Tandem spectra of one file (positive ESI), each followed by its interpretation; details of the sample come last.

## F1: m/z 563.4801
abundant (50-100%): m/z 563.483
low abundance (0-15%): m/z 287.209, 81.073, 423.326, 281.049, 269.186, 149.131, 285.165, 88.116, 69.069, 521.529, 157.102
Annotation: Low-mass fragments fit 157.102 C12H13+, 69.069 C5H9+. Retention time: 8.8 min.

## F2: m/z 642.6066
abundant (50-100%): m/z 607.566 [C39H75O4+ (H2O + NH3 lost)]
less abundant (15-50%): m/z 341.304 [C21H41O3+], 642.609 [C39H80NO5+ precursor]
Annotation: Best ion formula, uncertain: C39H80NO5+. Retention time: 8.9 min.

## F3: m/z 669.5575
abundant (50-100%): m/z 669.562 [C47H73O2+ precursor]
less abundant (15-50%): m/z 369.352 [C27H45+]
low abundance (0-15%): m/z 301.215 [C20H29O2+], 161.131 [C12H17+], 147.116 [C11H15+], 219.212, 367.339, 634.579, 283.227, 175.148, 257.231, 259.242, 203.177
Annotation: C47H73O2+; most likely C47H72O2 as [M+H]+. No structure assigned. Confidence 0.75. Retention time: 9.0 min.
Chance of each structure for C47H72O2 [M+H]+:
  0.26 CC(C=CC1=C(C)CCCC1(C)C)=CC=CC(C)=CC(=O)OC1CCC2(C)C(=CCC3C2CCC2(C)C(C(C)CCCC(C)C)CCC32)C1
  0.11 CC(C=CC1=C(C)CCCC1(C)C)=CC=CC(C)=CC(=O)OC1CCC2(C)C(=CCC3C4CC(C(C)CCCC(C)C)CC4(C)CCC32)C1
  0.63 not listed

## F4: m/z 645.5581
abundant (50-100%): m/z 645.560 [C45H73O2+ precursor]
less abundant (15-50%): m/z 369.352 [C27H45+]
low abundance (0-15%): m/z 277.215 [C18H29O2+], 627.499, 367.335 [C27H43+], 147.116 [C11H15+], 627.610, 264.270, 121.099, 165.164 [C12H21+], 315.229, 189.162, 135.121, 369.288, 437.341, 287.274, 163.148, 123.116
Annotation: Tentatively the lipid CE 18:4 (C45H72O2, [M+H]+). Confidence 0.57. Retention time: 9.0 min.

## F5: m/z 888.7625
abundant (50-100%): m/z 853.728 [C55H97O6+ (H2O + NH3 lost)]
less abundant (15-50%): m/z 888.764 [C55H102NO7+ precursor], 597.487
low abundance (0-15%): m/z 575.503 [C37H67O4+], 573.487 [C37H65O4+], 835.717 [C55H95O5+ (2 H2O + NH3 lost)], 261.220
Annotation: C55H102NO7+; most likely C55H98O7 as [M+NH4]+. No structure assigned. Likely class: Glycerolipids. Confidence 0.99. Retention time: 9.1 min.

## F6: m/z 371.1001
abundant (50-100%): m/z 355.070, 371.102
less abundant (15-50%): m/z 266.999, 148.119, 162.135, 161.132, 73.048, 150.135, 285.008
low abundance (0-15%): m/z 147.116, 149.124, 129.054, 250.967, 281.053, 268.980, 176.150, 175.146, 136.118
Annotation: Not annotated. Retention time: 9.2 min.

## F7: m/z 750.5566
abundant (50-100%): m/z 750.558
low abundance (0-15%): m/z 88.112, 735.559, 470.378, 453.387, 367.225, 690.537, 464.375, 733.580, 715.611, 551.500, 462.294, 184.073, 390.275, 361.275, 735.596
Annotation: Mass differences fit C2H4O2 to 690.537. Low-mass fragments fit 88.112 C5H14N+. Retention time: 9.2 min.

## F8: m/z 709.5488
abundant (50-100%): m/z 709.553 [C47H74NaO3+ precursor]
low abundance (0-15%): m/z 341.208 [C20H30NaO3+], 370.355, 369.350, 295.227 [C18H31O3+], 674.596, 707.275, 296.228, 664.571, 278.214
Annotation: Best ion formula, uncertain: C47H74NaO3+. This scan alone may not settle the call. Confidence 0.63. Retention time: 9.4 min.

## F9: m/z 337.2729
abundant (50-100%): m/z 337.273 [C21H37O3+ precursor], 277.216 [C18H29O2+ (C3H8O lost)], 179.143 [C12H19O+ (C9H18O2 lost)]
low abundance (0-15%): m/z 151.112 [C10H15O+ (C11H22O2 lost)], 295.227 [C18H31O3+ (C3H6 lost)], 121.103, 81.071, 259.204 [C18H27O+ (C3H10O2 lost)], 59.063, 249.214, 71.086 [C5H11+], 149.132 [C11H17+ (C10H20O3 lost)], 107.087, 93.071 [C7H9+], 67.058, 69.071 [C5H9+], 79.054 [C6H7+], 135.116 [C10H15+]
Annotation: Likely the lipid FA 21:3;O (C21H36O3, [M+H]+). Confidence 0.78. Retention time: 9.5 min.

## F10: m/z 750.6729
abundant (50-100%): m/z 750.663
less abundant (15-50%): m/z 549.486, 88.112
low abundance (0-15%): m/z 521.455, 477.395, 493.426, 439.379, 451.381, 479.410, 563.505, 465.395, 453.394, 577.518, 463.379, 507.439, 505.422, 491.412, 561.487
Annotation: Candidate ion formulas, none certain: C45H88N3O5+ (score 0.08, explains 97%). Low-mass fragments fit 88.112 C5H14N+. Retention time: 9.5 min.

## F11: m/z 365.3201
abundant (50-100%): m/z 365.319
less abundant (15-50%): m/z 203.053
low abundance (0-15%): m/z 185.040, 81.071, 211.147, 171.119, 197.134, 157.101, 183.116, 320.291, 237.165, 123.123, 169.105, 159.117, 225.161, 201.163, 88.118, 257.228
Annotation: Low-mass fragments fit 159.117 C12H15+, 157.101 C12H13+. Retention time: 9.6 min.

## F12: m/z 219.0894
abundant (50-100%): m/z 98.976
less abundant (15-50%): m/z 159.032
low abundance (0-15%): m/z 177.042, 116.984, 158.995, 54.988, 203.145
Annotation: Likely metal adduct ion. Confidence 0.71. Retention time: 9.8 min.

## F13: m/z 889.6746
abundant (50-100%): m/z 889.670 [C55H94KO6+ precursor]
low abundance (0-15%): m/z 88.113, 602.524 [C39H70O4+•], 601.518 [C39H69O4+], 604.540 [C39H72O4+•], 576.503 [C39H69K+•], 578.517 [C39H71K+•], 88.078, 851.728, 823.695, 872.741, 89.115, 603.531 [C39H71O4+], 843.711, 823.674, 609.592
Annotation: Best ion formula, uncertain: C55H94KO6+. This ion alone may not settle the call. Confidence 0.79. Retention time: 9.9 min.

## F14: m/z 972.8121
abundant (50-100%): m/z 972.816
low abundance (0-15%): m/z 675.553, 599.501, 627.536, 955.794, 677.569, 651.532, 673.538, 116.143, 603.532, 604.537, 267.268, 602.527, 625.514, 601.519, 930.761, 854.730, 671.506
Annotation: Low-mass fragments fit 116.143 C7H18N+. Retention time: 10.3 min.

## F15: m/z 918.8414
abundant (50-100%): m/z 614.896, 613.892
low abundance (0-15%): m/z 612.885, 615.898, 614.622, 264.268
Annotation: Best ion formula, uncertain: C58H110NO6+. The selected precursor is its M+2 isotope peak. Retention time: 10.4 min.

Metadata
Preparation in this study: Serum lipid extraction.
This injection: method: LC-QTOF positive mode; run type: pooled QC
Data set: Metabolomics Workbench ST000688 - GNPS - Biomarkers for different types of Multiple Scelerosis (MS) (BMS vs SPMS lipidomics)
